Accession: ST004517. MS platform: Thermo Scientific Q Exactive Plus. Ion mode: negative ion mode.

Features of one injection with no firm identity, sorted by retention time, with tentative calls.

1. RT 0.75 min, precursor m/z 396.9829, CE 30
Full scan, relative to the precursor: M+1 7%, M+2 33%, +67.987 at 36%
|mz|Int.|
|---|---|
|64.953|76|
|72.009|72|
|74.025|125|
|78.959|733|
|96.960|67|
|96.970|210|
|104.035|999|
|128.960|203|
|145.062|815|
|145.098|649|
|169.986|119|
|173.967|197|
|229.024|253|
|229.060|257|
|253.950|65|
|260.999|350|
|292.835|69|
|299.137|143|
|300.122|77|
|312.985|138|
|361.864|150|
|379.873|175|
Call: Formula: undetermined. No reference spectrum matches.

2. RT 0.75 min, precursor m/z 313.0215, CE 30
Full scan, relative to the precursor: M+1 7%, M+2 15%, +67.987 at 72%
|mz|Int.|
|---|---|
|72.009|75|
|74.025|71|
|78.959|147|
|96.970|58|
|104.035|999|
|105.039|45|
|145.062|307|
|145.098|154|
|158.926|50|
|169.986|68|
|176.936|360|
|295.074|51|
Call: Formula: undetermined. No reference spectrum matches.

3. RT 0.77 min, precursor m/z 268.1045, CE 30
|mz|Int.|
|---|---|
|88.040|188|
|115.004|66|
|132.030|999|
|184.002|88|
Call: Tentative composition C9H18NO8-. A better scan would help confirm this. The spectrum may be mixed.
Fragment ions: 88.040: C3H6NO2-; 115.004: C4H3O4-; 132.030: C4H6NO4-

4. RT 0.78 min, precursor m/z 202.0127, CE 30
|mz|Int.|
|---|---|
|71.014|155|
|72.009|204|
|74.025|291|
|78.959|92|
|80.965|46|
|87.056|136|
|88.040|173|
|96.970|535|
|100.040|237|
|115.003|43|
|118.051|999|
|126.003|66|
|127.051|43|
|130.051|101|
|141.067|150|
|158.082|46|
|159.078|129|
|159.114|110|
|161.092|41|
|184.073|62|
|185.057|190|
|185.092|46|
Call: Formula: undetermined. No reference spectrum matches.

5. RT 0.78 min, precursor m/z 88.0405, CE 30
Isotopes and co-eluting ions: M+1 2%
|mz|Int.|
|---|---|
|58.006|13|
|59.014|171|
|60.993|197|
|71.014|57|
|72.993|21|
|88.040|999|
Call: Ion formula C3H6NO2-; adduct and structure open. May be an in-source fragment.
Fragment ions: 59.014: C2H3O2-; 71.014: C3H3O2-; 88.040: precursor

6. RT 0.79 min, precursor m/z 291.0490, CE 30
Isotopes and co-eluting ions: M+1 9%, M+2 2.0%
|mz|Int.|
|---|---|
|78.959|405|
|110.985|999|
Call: Ion C7H16O10P-, likely [M-H]- of C7H17O10P; structure open.
Fragment ions: 78.959: O3P-; 110.985: CH4O4P-
Ranked candidates for C7H17O10P [M-H]-: COP(=O)(O)OC(O)C(O)C(O)C(O)C(O)CO (in silico): 15%; not listed: 85%

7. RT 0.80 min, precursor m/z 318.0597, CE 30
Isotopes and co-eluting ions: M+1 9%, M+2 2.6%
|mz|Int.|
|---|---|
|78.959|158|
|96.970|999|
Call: Ion C8H17NO10P-, likely [M-H]- of C8H18NO10P; structure open.
Fragment ions: 78.959: O3P-; 96.970: H2O4P-
Ranked candidates: Glucosamine 6-phosphate, NC1C(O)OC(COP(=O)(O)O)C(O)C1O as [M+CH3COO]-: 10%; N-Gluconyl ethanolamine phosphate, O=C(NCCOP(=O)(O)O)C(O)C(O)C(O)C(O)CO as [M-H]-: 4%; not listed: 86%

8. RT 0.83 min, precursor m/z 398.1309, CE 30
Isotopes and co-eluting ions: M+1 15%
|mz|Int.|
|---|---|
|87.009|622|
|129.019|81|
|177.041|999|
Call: Tentative composition C14H24NO12-.
Fragment ions: 87.009: C3H3O3-; 129.019: C5H5O4-; 177.041: C6H9O6-
